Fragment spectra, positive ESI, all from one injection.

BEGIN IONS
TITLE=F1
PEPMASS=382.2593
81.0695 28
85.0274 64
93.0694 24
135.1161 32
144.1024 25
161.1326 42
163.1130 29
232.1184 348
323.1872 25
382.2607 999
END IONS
Best ion formula, uncertain: C21H36NO5+. A better scan would help confirm this. Elutes at 5.2 min.
Assigned peaks: m/z 81.0695 C6H9+; m/z 93.0694 C7H9+; m/z 135.1161 C10H15+; m/z 144.1024 C7H14NO2+; m/z 161.1326 C12H17+; m/z 232.1184 C10H18NO5+; m/z 323.1872 C18H27O5+ (C3H9N lost); m/z 382.2607 precursor

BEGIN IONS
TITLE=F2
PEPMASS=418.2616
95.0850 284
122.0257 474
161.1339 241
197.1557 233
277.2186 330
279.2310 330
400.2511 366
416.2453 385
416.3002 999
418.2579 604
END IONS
Mass differences fit H2O to 400.2511. Low-mass fragments fit 95.0850 C7H11+. No confident formula. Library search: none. Elutes at 5.2 min.

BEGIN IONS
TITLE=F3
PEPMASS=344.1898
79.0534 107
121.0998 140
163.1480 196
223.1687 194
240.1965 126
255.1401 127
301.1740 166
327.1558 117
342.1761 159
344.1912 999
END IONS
Best ion formula, uncertain: C17H30NO4S+. A better scan would help confirm this. Elutes at 5.2 min.

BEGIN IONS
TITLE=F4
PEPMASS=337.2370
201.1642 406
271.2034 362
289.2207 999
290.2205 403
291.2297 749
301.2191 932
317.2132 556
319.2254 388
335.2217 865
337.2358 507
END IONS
Ion formula C20H33O4+; adduct and structure open. Elutes at 5.2 min.

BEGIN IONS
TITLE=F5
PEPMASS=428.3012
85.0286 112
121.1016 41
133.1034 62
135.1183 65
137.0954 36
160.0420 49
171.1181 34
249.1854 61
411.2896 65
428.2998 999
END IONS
Best ion formula, uncertain: C23H42NO6+. Elutes at 5.2 min.

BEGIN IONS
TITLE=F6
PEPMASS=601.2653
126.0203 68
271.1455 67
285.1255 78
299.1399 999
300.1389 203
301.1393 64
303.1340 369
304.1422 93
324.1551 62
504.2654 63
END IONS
Best ion formula, uncertain: C33H37N4O7+. Class: Tetrapyrroles and derivatives. Elutes at 5.2 min.
Assigned peaks: m/z 271.1455 C16H19N2O2+; m/z 299.1399 C17H19N2O3+; m/z 300.1389 C21H18NO+; m/z 303.1340 C16H19N2O4+; m/z 324.1551 C15H22N3O5+

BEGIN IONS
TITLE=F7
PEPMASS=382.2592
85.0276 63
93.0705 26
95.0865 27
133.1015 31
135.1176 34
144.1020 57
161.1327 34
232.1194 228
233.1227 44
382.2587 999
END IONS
Best ion formula, uncertain: C21H36NO5+. Elutes at 5.2 min.
Assigned peaks: m/z 85.0276 C4H5O2+; m/z 93.0705 C7H9+; m/z 95.0865 C7H11+; m/z 133.1015 C10H13+; m/z 135.1176 C10H15+; m/z 144.1020 C7H14NO2+; m/z 161.1327 C12H17+; m/z 232.1194 C10H18NO5+; m/z 382.2587 precursor

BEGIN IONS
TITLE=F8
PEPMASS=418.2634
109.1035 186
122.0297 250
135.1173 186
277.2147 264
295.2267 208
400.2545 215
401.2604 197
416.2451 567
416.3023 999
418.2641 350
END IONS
Best ion formula, uncertain: C21H40NO5S+. A better scan would help confirm this. Elutes at 5.2 min.

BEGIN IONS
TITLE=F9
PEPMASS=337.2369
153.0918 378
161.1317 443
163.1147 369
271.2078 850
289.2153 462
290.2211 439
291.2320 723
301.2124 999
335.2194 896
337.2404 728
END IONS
Mass differences fit CH2O2 to 291.2320. Low-mass fragments fit 161.1317 C12H17+, 153.0918 C9H13O2+. No confident formula. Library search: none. Elutes at 5.2 min.

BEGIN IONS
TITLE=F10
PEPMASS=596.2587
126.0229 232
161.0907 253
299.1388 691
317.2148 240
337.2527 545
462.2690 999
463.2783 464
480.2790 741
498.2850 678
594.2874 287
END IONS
Ion C26H46NO10S2+, likely [M+H]+ of C26H45NO10S2; structure open. A better scan would help confirm this. Elutes at 5.2 min.
Assigned peaks: m/z 126.0229 C2H8NO3S+; m/z 317.2148 C17H33O3S+; m/z 337.2527 C24H33O+
Possible structures for C26H45NO10S2 [M+H]+ (probability): 3-Sulfocholyltaurine, CC(CCC(=O)NCCS(=O)(=O)O)C1CCC2C3C(O)CC4CC(OS(=O)(=O)O)CCC4(C)C3CC(O)C12C 30%; CC(CCC(=O)NCCS(=O)(=O)O)C1CCC2C3C(OS(=O)(=O)O)CC4CC(O)CCC4(C)C3CC(O)C12C 7%; none of these 63%

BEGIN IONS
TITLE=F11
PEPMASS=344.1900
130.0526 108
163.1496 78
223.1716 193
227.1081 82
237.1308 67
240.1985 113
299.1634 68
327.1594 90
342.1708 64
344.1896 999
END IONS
Best ion formula, uncertain: C17H30NO4S+. A better scan would help confirm this. Elutes at 5.2 min.

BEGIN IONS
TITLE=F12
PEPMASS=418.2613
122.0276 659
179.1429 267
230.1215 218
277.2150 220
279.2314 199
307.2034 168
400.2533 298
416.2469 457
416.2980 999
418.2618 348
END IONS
Best ion formula, uncertain: C21H40NO5S+. Elutes at 5.2 min.

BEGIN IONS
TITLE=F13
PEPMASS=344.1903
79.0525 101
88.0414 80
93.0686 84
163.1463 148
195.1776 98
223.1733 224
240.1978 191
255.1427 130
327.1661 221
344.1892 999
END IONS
Best ion formula, uncertain: C17H30NO4S+. A better scan would help confirm this. Elutes at 5.3 min.

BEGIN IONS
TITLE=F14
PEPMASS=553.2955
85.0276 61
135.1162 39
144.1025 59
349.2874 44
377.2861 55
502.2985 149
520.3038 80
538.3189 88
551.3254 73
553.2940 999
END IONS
Low-mass fragments fit 144.1025 C7H14NO2+, 135.1162 C10H15+, 85.0276 C4H5O2+. No confident formula. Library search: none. Elutes at 5.3 min.

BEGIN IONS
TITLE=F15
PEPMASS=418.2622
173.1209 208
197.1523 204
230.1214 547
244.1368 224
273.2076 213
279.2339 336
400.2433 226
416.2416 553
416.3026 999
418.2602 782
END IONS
Best ion formula, uncertain: C21H40NO5S+. A better scan would help confirm this. Elutes at 5.3 min.

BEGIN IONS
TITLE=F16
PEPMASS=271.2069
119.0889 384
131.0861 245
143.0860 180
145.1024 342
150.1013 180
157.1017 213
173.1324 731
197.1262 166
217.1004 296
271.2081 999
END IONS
Low-mass fragments fit 173.1324 C13H17+, 157.1017 C12H13+, 143.0860 C11H11+, 131.0861 C10H11+. No confident formula. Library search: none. Elutes at 5.3 min.

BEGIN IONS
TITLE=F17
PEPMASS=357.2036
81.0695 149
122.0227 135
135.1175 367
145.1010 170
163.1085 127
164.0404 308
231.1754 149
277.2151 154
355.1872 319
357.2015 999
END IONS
Ion C20H30NaO4+, likely [M+Na]+ of C20H30O4; structure open. Elutes at 5.3 min.

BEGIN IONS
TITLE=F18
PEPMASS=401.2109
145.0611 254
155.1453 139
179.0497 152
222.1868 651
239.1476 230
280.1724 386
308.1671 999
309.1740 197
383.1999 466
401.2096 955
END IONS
Ion C19H33N2O5S+, likely [M+H]+ of C19H32N2O5S; structure open. Elutes at 5.3 min.
Assigned peaks: m/z 145.0611 C5H9N2O3+; m/z 179.0497 C13H7O+; m/z 239.1476 C14H23OS+; m/z 280.1724 C16H26NOS+; m/z 308.1671 C17H26NO2S+ (C2H7NO3 lost); m/z 309.1740 C14H29O5S+ (C5H4N2 lost); m/z 383.1999 C19H31N2O4S+ (H2O lost); m/z 401.2096 precursor

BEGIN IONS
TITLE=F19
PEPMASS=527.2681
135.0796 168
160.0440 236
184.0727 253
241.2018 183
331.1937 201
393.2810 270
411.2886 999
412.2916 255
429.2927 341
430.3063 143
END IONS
Best ion formula, uncertain: C27H43O8S+. A better scan would help confirm this. Much of the strong signal is not assigned to this ion. Elutes at 5.3 min.

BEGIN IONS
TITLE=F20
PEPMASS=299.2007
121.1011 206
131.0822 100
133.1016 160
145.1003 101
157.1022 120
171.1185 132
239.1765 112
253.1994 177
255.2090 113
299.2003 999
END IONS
Ion formula C20H27O2+; adduct and structure open. Elutes at 5.3 min.

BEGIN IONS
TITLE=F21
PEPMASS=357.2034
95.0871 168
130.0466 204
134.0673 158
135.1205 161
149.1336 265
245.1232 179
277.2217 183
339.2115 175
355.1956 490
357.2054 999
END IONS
Best ion formula, uncertain: C20H30NaO4+. A better scan would help confirm this. Much of the strong signal is not assigned to this ion. Elutes at 5.3 min.

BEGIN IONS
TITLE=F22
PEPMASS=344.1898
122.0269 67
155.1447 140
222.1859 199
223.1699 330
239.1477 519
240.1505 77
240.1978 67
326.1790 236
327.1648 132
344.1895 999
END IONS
Ion C17H30NO4S+, likely [M+H]+ of C17H29NO4S; structure open. Elutes at 5.4 min.
Assigned peaks: m/z 122.0269 C3H8NO2S+; m/z 222.1859 C14H24NO+; m/z 223.1699 C14H23O2+; m/z 239.1477 C14H23OS+; m/z 326.1790 C17H28NO3S+ (H2O lost); m/z 344.1895 precursor

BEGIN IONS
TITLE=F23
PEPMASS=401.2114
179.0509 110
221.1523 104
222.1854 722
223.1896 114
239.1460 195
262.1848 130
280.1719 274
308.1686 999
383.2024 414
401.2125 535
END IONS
Ion C19H33N2O5S+, likely [M+H]+ of C19H32N2O5S; structure open. Elutes at 5.4 min.
Assigned peaks: m/z 222.1854 C14H24NO+; m/z 239.1460 C14H23OS+; m/z 262.1848 C13H28NO2S+; m/z 280.1719 C16H26NOS+; m/z 308.1686 C17H26NO2S+ (C2H7NO3 lost); m/z 401.2125 precursor

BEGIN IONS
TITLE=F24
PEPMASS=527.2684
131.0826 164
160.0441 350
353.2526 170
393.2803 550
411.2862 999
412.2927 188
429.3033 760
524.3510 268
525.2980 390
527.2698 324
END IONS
Best ion formula, uncertain: C27H43O8S+. A better scan would help confirm this. Elutes at 5.4 min.

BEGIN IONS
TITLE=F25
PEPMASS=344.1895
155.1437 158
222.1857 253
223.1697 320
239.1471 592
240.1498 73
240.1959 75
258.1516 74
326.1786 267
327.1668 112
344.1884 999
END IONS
Ion C17H30NO4S+, likely [M+H]+ of C17H29NO4S; structure open. Elutes at 5.4 min.
Assigned peaks: m/z 155.1437 C10H19O+; m/z 222.1857 C14H24NO+; m/z 223.1697 C14H23O2+; m/z 239.1471 C14H23OS+; m/z 240.1959 C14H26NO2+; m/z 258.1516 C13H24NO2S+ (C4H6O2 lost); m/z 326.1786 C17H28NO3S+ (H2O lost); m/z 344.1884 precursor

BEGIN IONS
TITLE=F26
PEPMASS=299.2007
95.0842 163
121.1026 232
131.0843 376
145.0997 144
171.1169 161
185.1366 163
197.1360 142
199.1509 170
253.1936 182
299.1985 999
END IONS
Low-mass fragments fit 171.1169 C13H15+. No confident formula. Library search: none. Elutes at 5.4 min.

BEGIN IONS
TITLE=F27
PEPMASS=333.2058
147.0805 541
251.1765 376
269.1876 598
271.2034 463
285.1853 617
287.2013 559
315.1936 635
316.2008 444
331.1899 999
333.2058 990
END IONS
Ion C20H29O4+, likely [M+H]+ of C20H28O4; structure open. Elutes at 5.4 min.

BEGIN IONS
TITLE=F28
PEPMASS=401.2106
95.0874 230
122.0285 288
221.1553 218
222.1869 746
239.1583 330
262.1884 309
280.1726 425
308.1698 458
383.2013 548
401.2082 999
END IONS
Ion C19H33N2O5S+, likely [M+H]+ of C19H32N2O5S; structure open. A better scan would help confirm this. Elutes at 5.4 min.
Assigned peaks: m/z 239.1583 C13H23N2S+; m/z 280.1726 C16H26NOS+; m/z 308.1698 C17H26NO2S+ (C2H7NO3 lost); m/z 383.2013 C19H31N2O4S+ (H2O lost); m/z 401.2082 precursor

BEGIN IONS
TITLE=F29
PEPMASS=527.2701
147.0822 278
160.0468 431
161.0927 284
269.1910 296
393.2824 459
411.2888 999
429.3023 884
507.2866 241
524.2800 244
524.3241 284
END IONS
Best ion formula, uncertain: C27H43O8S+. A better scan would help confirm this. Elutes at 5.4 min.

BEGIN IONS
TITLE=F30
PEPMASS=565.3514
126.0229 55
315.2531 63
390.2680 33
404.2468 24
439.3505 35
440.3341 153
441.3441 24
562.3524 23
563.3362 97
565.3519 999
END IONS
Ion C27H53N2O8S+, likely [M+H]+ of C27H52N2O8S; structure open. Class: Fatty Acyls. A better scan would help confirm this. Elutes at 5.4 min.
Assigned peaks: m/z 126.0229 C2H8NO3S+; m/z 315.2531 C18H35O4+; m/z 390.2680 C20H40NO4S+; m/z 404.2468 C20H38NO5S+; m/z 439.3505 C25H47N2O4+; m/z 565.3519 precursor
Possible structures for C27H52N2O8S [M+H]+ (probability): C[N+](C)(C)CC(CC(=O)[O-])OC(=O)CCCCCCCCCCCCCCCCC(=O)NCCS(=O)(=O)O (in silico) 18%; none of these 82%

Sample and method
Organism: Mus musculus
Instrument: maXis
Preparation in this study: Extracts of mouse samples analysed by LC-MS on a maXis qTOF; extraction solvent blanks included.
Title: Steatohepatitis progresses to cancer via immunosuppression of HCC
Tags: HCC, NAFLD, NASH
